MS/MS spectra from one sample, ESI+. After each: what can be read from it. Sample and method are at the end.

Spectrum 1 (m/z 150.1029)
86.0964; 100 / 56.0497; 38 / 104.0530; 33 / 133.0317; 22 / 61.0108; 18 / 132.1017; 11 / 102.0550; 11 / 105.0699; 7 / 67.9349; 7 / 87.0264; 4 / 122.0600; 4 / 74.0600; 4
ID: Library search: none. No confident formula. Small ions: 105.0699 C8H9+, 86.0964 C5H12N+, 56.0497 C3H6N+. It comes off at 64 s.

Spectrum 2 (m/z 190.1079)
119.0897; 100 / 72.0808; 91 C4H10N+ / 144.1020; 86 C7H14NO2+ (CH2O2 lost) / 73.0841; 80 / 87.0997; 76 / 118.0862; 70 C5H12NO2+ (C3H4O2 lost) / 86.0964; 53 C5H12N+ / 144.1211; 34 / 84.0808; 20 C5H10N+ / 98.0965; 14 C6H12N+ (C2H4O4 lost) / 88.0392; 11 C3H6NO2+ / 85.0647; 10 C5H9O+ / 69.0700; 7 C5H9+ / 102.0914; 7 C5H12NO+ (C3H4O3 lost) / 143.1178; 5 / 149.0234; 5 / 130.0497; 5 C5H8NO3+ (C3H8O lost) / 70.0652; 4
ID: The ion is C8H16NO4+. Class: Carboxylic acids and derivatives. It comes off at 64 s.

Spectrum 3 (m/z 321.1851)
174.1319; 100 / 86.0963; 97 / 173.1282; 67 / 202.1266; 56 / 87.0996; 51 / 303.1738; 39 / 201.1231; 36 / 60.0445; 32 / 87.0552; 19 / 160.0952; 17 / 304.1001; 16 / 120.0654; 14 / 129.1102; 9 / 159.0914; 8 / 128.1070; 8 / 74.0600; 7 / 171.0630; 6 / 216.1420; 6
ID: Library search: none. No confident formula. Losses from the precursor: H2O to 303.1738. Small ions: 173.1282 C8H17N2O2+, 159.0914 C10H11N2+, 128.1070 C7H14NO+, 120.0654 C4H10NO3+, 87.0552 C3H7N2O+, 86.0963 C5H12N+, 74.0600 C3H8NO+, 60.0445 C2H6NO+. It comes off at 144 s.

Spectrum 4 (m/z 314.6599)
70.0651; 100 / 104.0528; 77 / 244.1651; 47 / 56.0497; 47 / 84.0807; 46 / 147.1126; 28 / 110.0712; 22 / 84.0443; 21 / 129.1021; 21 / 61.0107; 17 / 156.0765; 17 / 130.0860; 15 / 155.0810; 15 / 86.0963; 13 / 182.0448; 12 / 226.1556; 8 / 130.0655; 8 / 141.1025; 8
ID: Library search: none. No confident formula. Small ions: 110.0712 C5H8N3+, 86.0963 C5H12N+, 84.0807 C5H10N+, 84.0443 C4H6NO+, 70.0651 C4H8N+, 56.0497 C3H6N+. It comes off at 146 s.

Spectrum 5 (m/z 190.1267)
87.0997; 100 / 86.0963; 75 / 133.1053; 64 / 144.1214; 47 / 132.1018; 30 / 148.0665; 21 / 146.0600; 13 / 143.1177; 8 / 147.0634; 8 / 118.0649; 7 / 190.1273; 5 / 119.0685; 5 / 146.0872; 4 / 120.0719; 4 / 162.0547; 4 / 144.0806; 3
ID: The ion is C8H17N2O3+. What was isolated is the M+1 isotope of that ion. It comes off at 152 s.

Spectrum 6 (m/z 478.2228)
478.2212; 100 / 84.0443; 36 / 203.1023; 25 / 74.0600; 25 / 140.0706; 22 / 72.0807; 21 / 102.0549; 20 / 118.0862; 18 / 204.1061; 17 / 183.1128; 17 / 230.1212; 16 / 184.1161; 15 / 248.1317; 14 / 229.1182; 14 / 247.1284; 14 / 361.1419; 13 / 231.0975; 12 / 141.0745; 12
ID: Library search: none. Ranked ion formulas (unconfirmed): C20H36N3O8S+ 0.09. Small ions: 140.0706 C7H10NO2+, 118.0862 C5H12NO2+, 102.0549 C4H8NO2+, 84.0443 C4H6NO+, 74.0600 C3H8NO+, 72.0807 C4H10N+. It comes off at 167 s.

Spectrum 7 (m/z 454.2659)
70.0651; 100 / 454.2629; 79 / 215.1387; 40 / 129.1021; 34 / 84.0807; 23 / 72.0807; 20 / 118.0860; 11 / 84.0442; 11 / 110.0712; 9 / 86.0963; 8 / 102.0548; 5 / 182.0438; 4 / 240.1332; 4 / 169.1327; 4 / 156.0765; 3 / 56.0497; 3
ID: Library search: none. Ranked ion formulas (unconfirmed): C21H36N5O6+ 0.16. Small ions: 129.1021 C6H13N2O+, 118.0860 C5H12NO2+, 110.0712 C5H8N3+, 102.0548 C4H8NO2+, 86.0963 C5H12N+, 84.0807 C5H10N+, 84.0442 C4H6NO+, 72.0807 C4H10N+, 70.0651 C4H8N+. It comes off at 188 s.

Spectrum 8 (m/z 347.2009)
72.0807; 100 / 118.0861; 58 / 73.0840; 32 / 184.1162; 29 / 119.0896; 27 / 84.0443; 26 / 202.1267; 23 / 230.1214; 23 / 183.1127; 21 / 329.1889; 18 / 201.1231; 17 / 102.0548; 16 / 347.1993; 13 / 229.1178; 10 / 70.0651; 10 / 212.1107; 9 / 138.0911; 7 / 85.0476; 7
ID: Likely formula C15H27N3O6 ([M+H]+, ion C15H28N3O6+). What was isolated is the M+1 isotope of that ion. It comes off at 193 s.

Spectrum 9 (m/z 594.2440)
594.2433; 100 precursor / 138.0548; 93 C7H8NO2+ / 86.0963; 16 C5H12N+ / 155.0812; 15 C7H11N2O2+ / 56.0497; 12 C3H6N+ / 84.0443; 11 C4H6NO+ / 202.0530; 10 C8H12NO3S+ / 219.0794; 10 / 70.0651; 10 C4H8N+ / 57.0337; 9 C3H5O+ / 127.0863; 9 C6H11N2O+ / 132.1018; 8 C6H14NO2+ / 74.0599; 6 C3H8NO+ / 213.0871; 5 C9H13N2O4+ / 256.1281; 4 / 463.1496; 4 C17H27N4O9S+ / 284.1237; 4 C12H18N3O5+ / 102.0548; 4 C4H8NO2+
ID: Likely formula C23H39N5O11S ([M+H]+, ion C23H40N5O11S+). A better scan would help confirm this. It comes off at 200 s.

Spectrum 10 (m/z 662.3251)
662.3250; 100 precursor / 70.0651; 49 C4H8N+ / 306.1190; 35 / 249.0977; 34 / 221.1030; 29 C10H13N4O2+ / 244.1289; 24 C10H18N3O4+ / 110.0712; 22 C5H8N3+ / 147.0763; 21 C5H11N2O3+ / 176.0817; 9 C9H10N3O+ / 130.0499; 8 C5H8NO3+ / 86.0964; 8 C5H12N+ / 84.0442; 7 C4H6NO+ / 223.0821; 6 C9H11N4O3+ / 391.2088; 5 C18H27N6O4+ / 166.0609; 5 C7H8N3O2+ / 84.0807; 4 C5H10N+ / 204.0771; 3 C10H10N3O2+ / 129.1024; 3 C6H13N2O+
ID: Likely formula C29H43N9O9 ([M+H]+, ion C29H44N9O9+). A better scan would help confirm this. It comes off at 210 s.

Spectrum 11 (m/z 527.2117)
527.2099; 100 precursor / 72.0807; 64 C4H10N+ / 201.1231; 34 C9H17N2O3+ / 86.0963; 19 C5H12N+ / 102.0549; 18 C4H8NO2+ / 266.1494; 16 C13H20N3O3+ / 312.1548; 14 C14H22N3O5+ / 84.0443; 14 C4H6NO+ / 70.0651; 13 C4H8N+ / 183.1127; 13 C9H15N2O2+ / 155.1176; 10 C8H15N2O+ / 173.1281; 10 C8H17N2O2+ / 429.2334; 9 C19H33N4O7+ (H3PO4 lost) / 229.1178; 8 C10H17N2O4+ / 110.0963; 7 C7H12N+ / 55.0544; 6 C4H7+ / 84.0807; 5 C5H10N+ / 110.0712; 4 C5H8N3+
ID: Likely formula C19H35N4O11P ([M+H]+, ion C19H36N4O11P+). A better scan would help confirm this. It comes off at 212 s.

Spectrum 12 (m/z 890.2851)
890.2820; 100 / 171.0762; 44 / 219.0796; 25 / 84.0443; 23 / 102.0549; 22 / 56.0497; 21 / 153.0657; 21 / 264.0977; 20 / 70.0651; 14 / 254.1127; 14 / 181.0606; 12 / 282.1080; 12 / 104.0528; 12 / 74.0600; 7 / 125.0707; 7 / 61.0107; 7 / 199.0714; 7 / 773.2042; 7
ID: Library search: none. No confident formula. Small ions: 171.0762 C7H11N2O3+, 153.0657 C7H9N2O2+, 125.0707 C6H9N2O+, 102.0549 C4H8NO2+, 84.0443 C4H6NO+, 74.0600 C3H8NO+, 70.0651 C4H8N+, 56.0497 C3H6N+. It comes off at 214 s.

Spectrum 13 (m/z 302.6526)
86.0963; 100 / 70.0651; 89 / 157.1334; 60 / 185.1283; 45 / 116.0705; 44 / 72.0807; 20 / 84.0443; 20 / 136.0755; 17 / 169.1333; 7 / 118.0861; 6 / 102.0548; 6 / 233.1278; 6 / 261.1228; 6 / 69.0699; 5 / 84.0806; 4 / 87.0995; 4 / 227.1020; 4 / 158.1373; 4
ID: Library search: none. No confident formula. Small ions: 102.0548 C4H8NO2+, 86.0963 C5H12N+, 84.0443 C4H6NO+, 72.0807 C4H10N+, 70.0651 C4H8N+, 69.0699 C5H9+. It comes off at 220 s.

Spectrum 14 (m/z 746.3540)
70.0651; 100 C4H8N+ / 746.3525; 78 precursor / 217.1331; 23 C13H17N2O+ / 244.1650; 17 C11H22N3O3+ / 84.0807; 13 C5H10N+ / 129.1019; 10 C6H13N2O+ / 167.0813; 8 C8H11N2O2+ / 147.1127; 8 C6H15N2O2+ / 195.0763; 7 C9H11N2O3+ / 259.0741; 6 C10H15N2O4S+ / 226.1546; 6 C11H20N3O2+ / 56.0497; 5 C3H6N+ / 130.0861; 5 C6H12NO2+ / 84.0443; 4 C4H6NO+
ID: Ion formula probably C35H52N7O9S+. It comes off at 222 s.

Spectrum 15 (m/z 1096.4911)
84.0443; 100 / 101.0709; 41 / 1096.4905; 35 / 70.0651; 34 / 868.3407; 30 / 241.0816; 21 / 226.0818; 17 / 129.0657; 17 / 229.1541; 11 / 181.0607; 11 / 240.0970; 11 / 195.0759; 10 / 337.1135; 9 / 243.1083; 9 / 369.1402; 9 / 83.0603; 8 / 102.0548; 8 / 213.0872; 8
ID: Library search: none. No confident formula. Small ions: 129.0657 C5H9N2O2+, 102.0548 C4H8NO2+, 101.0709 C4H9N2O+, 84.0443 C4H6NO+, 83.0603 C4H7N2+, 70.0651 C4H8N+. It comes off at 222 s.

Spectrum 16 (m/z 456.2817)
70.0651; 100 C4H8N+ / 456.2815; 38 precursor / 84.0443; 26 C4H6NO+ / 86.0963; 19 C5H12N+ / 72.0807; 19 C4H10N+ / 102.0549; 17 C4H8NO2+ / 169.1334; 13 C9H17N2O+ / 181.0970; 10 C9H13N2O2+ / 247.1283; 9 C10H19N2O5+ / 230.1215; 9 / 183.1127; 9 C9H15N2O2+ / 229.1181; 9 C10H17N2O4+ / 71.0685; 9 / 248.1316; 8 / 155.0813; 7 C7H11N2O2+ / 184.1165; 7 / 182.1008; 6 / 118.0862; 6 C5H12NO2+
ID: Likely formula C21H37N5O6 ([M+H]+, ion C21H38N5O6+). A better scan would help confirm this. It comes off at 227 s.

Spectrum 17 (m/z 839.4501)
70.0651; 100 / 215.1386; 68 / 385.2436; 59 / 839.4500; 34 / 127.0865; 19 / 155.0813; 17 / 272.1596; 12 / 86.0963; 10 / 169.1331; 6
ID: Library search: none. No confident formula. Small ions: 169.1331 C9H17N2O+, 155.0813 C7H11N2O2+, 127.0865 C6H11N2O+, 86.0963 C5H12N+, 70.0651 C4H8N+. It comes off at 229 s.

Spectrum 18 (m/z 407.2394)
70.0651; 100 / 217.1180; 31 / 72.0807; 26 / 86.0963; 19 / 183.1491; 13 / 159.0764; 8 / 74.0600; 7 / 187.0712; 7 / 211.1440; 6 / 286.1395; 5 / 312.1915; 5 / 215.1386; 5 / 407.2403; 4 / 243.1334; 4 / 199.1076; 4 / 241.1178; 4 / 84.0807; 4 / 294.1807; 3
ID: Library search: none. Ranked ion formulas (unconfirmed): C18H35N2O8+ 0.27. Small ions: 159.0764 C6H11N2O3+, 86.0963 C5H12N+, 74.0600 C3H8NO+, 72.0807 C4H10N+, 70.0651 C4H8N+. It comes off at 239 s.

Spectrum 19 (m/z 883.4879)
883.4897; 100 precursor / 70.0651; 79 C4H8N+ / 86.0963; 44 C5H12N+ / 183.1490; 18 C10H19N2O+ / 98.0599; 14 C5H8NO+ / 126.0550; 12 C6H8NO2+ / 200.1394; 11 C9H18N3O2+ / 211.1436; 10 C11H19N2O2+ / 230.1132; 10 C9H16N3O4+ / 74.0600; 7 C3H8NO+ / 195.1127; 7 C10H15N2O2+ / 656.3594; 7 / 308.1964; 6 C16H26N3O3+ / 119.0813; 5 C4H11N2O2+ / 84.0442; 5 C4H6NO+ / 155.1180; 4 C8H15N2O+ / 167.1183; 4 C9H15N2O+ / 409.2463; 4 C21H29N8O+
ID: Ion formula probably C39H67N10O13+. It comes off at 246 s.

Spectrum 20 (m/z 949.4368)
70.0651; 100 C4H8N+ / 229.1543; 54 C11H21N2O3+ / 475.2217; 52 / 576.3460; 10 / 183.1491; 8 C10H19N2O+ / 949.4481; 8 / 171.0760; 7 C7H11N2O3+ / 110.0710; 7 C5H8N3+ / 219.0791; 6 C8H15N2O3S+ / 56.0497; 6 C3H6N+ / 86.0965; 4 C5H12N+ / 153.0653; 4
ID: Likely formula C20H34N4O7S ([2M+H]+, ion C40H69N8O14S2+). Another ion of the same compound would help confirm this. It comes off at 247 s.

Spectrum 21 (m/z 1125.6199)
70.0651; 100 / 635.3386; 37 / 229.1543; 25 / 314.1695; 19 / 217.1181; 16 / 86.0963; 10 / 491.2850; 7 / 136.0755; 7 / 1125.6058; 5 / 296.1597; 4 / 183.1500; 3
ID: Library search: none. No confident formula. Small ions: 136.0755 C8H10NO+, 86.0963 C5H12N+, 70.0651 C4H8N+. It comes off at 252 s.

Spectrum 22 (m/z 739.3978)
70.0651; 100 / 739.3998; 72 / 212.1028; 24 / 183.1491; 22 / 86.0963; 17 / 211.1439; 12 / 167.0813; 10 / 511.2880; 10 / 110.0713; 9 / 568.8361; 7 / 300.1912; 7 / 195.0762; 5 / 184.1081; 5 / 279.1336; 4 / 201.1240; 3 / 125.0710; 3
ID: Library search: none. Ranked ion formulas (unconfirmed): C32H59N4O15+ 0.13. Small ions: 167.0813 C8H11N2O2+, 110.0713 C5H8N3+, 86.0963 C5H12N+, 70.0651 C4H8N+. It comes off at 253 s.

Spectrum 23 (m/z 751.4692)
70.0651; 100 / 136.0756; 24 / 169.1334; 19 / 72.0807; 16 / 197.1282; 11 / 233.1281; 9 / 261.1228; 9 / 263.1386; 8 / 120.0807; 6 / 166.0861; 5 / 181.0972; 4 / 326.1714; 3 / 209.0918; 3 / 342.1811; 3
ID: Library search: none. Ranked ion formulas (unconfirmed): C47H63N2O6+ 0.10. Small ions: 169.1334 C9H17N2O+, 136.0756 C8H10NO+, 120.0807 C8H10N+, 72.0807 C4H10N+, 70.0651 C4H8N+. It comes off at 263 s.

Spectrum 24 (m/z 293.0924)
293.0912; 100 precursor / 162.0548; 20 C9H8NO2+ / 70.0651; 10 / 132.0444; 10 C8H6NO+ / 146.0598; 10 C9H8NO+ / 144.0446; 8 C9H6NO+ / 233.0718; 7 C15H9N2O+ (C2H4O2 lost) / 104.0498; 5 C7H6N+ / 117.1443; 5 / 180.1921; 4
ID: Likely formula C17H12N2O3 ([M+H]+, ion C17H13N2O3+). It comes off at 303 s.
Structure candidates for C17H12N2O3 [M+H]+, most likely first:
  O=C1C2ON=C(c3ccccc3)C2C(=O)N1c1ccccc1 (0.08)
  3-(1,2-benzoxazol-3-yl)-1-phenylpyrrolidine-2,5-dione, O=C1CC(c2noc3ccccc23)C(=O)N1c1ccccc1 (0.07)
  O=C1CC2(O)c3ccccc3N3C(=O)c4ccccc4N1C32 (0.04)
  O=C1C2C3ON(c4ccccc43)C2C(=O)N1c1ccccc1 (0.03)
  not listed (0.78)

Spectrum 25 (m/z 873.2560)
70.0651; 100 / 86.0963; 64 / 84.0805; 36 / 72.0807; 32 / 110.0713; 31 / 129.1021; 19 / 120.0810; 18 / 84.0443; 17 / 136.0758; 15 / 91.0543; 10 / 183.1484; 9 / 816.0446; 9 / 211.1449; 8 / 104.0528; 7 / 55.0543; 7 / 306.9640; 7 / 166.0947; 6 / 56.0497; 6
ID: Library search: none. No confident formula. Small ions: 136.0758 C8H10NO+, 129.1021 C6H13N2O+, 120.0810 C8H10N+, 110.0713 C5H8N3+, 91.0543 C7H7+, 86.0963 C5H12N+, 84.0805 C5H10N+, 84.0443 C4H6NO+, 72.0807 C4H10N+, 70.0651 C4H8N+, 56.0497 C3H6N+, 55.0543 C4H7+. It comes off at 306 s.

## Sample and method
Sample origin: Pseudomonas aeruginosa
MS platform: Q Exactive
Strain: isolate VVP11
Material: culture
Medium: Lysogeny Broth (LB)
Health: cystic fibrosis clinical isolate
Extract: methanol
Data set: P aeruginosa specialized metabolome
